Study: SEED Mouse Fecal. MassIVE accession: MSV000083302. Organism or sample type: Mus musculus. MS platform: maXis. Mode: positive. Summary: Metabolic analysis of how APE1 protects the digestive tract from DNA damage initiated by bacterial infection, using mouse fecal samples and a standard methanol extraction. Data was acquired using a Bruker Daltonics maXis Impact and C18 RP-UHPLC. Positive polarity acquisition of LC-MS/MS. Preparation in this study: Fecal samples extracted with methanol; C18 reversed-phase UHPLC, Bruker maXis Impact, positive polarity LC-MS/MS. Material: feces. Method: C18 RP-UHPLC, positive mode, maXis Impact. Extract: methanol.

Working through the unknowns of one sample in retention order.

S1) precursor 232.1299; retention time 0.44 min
strong (>30%): 84.0810 [C5H10N+] 127.0861 [C6H11N2O+] 128.0699 [C6H10NO2+] 173.0916 [C7H13N2O3+ loss of C2H5NO]
medium (5-30%): 70.0650 [C4H8N+] 84.0445 [C4H6NO+] 86.0969 [C5H12N+] 98.0593 [C5H8NO+] 100.0395 [C4H6NO2+] 100.0757 [C5H10NO+] 110.0594 [C6H8NO+] 116.0705 [C5H10NO2+] 120.0796 [C8H10N+] 129.0998 130.0861 [C6H12NO2+] 139.0835 142.0855 [C7H12NO2+ loss of C2H6N2O2] 142.1239 145.0761 147.1120 [C6H15N2O2+ loss of C3H3NO2] 158.0887 175.1175 187.1447
weak (<5%): 82.0660 85.0852 93.0446 [C5H5N2+] 143.0871 156.0760 [C6H10N3O2+ loss of C3H8O2]
Call: Tentative composition C9H18N3O4+. The call may need more than this one scan. Confidence 0.75.
Candidates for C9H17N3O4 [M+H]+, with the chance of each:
N-acetylhomocitrulline, CC(=O)NC(CCCCNC(N)=O)C(=O)O (0.35)
not listed (0.65)

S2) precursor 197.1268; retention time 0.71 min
strong (>30%): 84.0807 [C5H10N+] 120.0802 [C8H10N+ loss of C2H7NO2]
medium (5-30%): 77.0376 [C6H5+] 84.0434 [C4H6NO+] 91.0538 [C7H7+] 103.0533 [C8H7+ loss of C2H10N2O2] 105.0665 [C3H9N2O2+ loss of C7H8] 108.0467 110.0701 117.0564 [C8H7N+•] 118.0621 123.0804 [C8H11O+ loss of C2H6N2O] 130.0866 [C6H12NO2+ loss of C4H5N] 137.0630 140.0716 149.1067 [C9H13N2+ loss of CH4O2] 150.0896 [C9H12NO+ loss of CH5NO] 152.0559 165.0659 168.1022 [C9H14NO2+ loss of CH3N]
weak (<5%): 70.0673 86.0973 108.0781
Call: Tentative composition C10H17N2O2+. A better scan would help confirm this. Confidence 0.73.
Candidates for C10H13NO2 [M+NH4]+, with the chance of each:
Methyl l-phenylalaninate, COC(=O)C(N)Cc1ccccc1 (0.27)
not listed (0.73)

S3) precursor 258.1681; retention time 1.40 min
strong (>30%): 84.0431 [C4H6NO+] 86.0959 [C5H12N+] 132.1019 [C6H14NO2+] 138.0887 143.1174 183.1114
medium (5-30%): 70.0670 72.0810 [C4H10N+] 83.0602 84.0807 [C5H10N+] 87.1012 93.0436 101.0697 110.0698 110.0967 [C7H12N+] 116.0686 120.0796 [C8H10N+] 123.0795 [C8H11O+] 130.0640 [C9H8N+] 131.9753 142.1013 155.1193 158.0926 175.1169 182.1269 189.1207 198.1108 [C10H16NO3+ loss of C3H8O] 200.1402
Call: Tentative composition C13H24NO4+. The call may need more than this one scan. Confidence 0.54.
Candidates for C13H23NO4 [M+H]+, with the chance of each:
4-oxo-4-(2,2,6,6-tetramethylpiperidin-4-yl)oxybutanoic acid, CC1(C)CC(OC(=O)CCC(=O)O)CC(C)(C)N1 (0.19)
not listed (0.81)

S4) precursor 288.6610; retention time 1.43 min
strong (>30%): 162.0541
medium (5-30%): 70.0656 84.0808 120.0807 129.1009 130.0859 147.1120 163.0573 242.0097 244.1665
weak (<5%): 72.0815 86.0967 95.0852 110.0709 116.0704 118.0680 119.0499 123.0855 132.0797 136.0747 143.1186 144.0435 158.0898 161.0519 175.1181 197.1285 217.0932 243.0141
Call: By mass alone: 84.0808 C5H10N+, 70.0656 C4H8N+.

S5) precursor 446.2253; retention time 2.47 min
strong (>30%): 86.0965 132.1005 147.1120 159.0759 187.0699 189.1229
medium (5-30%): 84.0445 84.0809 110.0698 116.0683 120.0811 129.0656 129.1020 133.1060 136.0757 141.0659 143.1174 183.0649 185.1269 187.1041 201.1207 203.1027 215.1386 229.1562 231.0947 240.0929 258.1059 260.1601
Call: By mass alone: 147.1120 C6H15N2O2+, 136.0757 C8H10NO+, 120.0811 C8H10N+, 86.0965 C5H12N+, 84.0809 C5H10N+, 84.0445 C4H6NO+.

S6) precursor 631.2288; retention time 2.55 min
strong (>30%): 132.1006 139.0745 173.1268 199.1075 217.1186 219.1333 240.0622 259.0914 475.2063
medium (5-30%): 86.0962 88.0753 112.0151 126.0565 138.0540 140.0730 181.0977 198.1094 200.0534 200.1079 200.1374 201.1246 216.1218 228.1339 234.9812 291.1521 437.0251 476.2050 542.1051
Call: By mass alone: 88.0753 C4H10NO+, 86.0962 C5H12N+.

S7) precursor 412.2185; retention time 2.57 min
strong (>30%): 120.0806 [C8H10N+] 129.1021 [C6H13N2O+] 204.1344 [C8H18N3O3+] 207.1122 [C11H15N2O2+]
medium (5-30%): 70.0652 [C4H8N+] 84.0437 [C4H6NO+] 84.0804 [C5H10N+] 86.0965 [C5H12N+] 110.0714 [C5H8N3+] 116.0700 [C5H10NO2+] 130.0855 [C6H12NO2+] 136.0745 [C8H10NO+] 143.0811 [C6H11N2O2+] 143.1168 [C7H15N2O+] 144.0794 [C10H10N+] 147.1127 [C6H15N2O2+] 153.0541 [C8H9O3+] 156.0460 162.0911 [C10H12NO+] 171.1138 172.1336 [C9H18NO2+] 175.1185 [C6H15N4O2+] 183.1466 195.0665 [C11H7N4+] 208.1161 219.0793 229.1533 [C11H21N2O3+] 301.1472
Call: Tentative composition C18H30N5O6+. Confidence 0.53.

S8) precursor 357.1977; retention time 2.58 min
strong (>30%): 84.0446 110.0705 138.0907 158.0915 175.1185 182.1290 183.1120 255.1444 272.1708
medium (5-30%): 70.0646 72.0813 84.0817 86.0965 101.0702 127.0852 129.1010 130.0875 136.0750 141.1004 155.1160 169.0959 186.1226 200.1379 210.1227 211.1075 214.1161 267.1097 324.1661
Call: By mass alone: 110.0705 C5H8N3+, 101.0702 C4H9N2O+, 86.0965 C5H12N+, 84.0446 C4H6NO+, 72.0813 C4H10N+, 70.0646 C4H8N+.
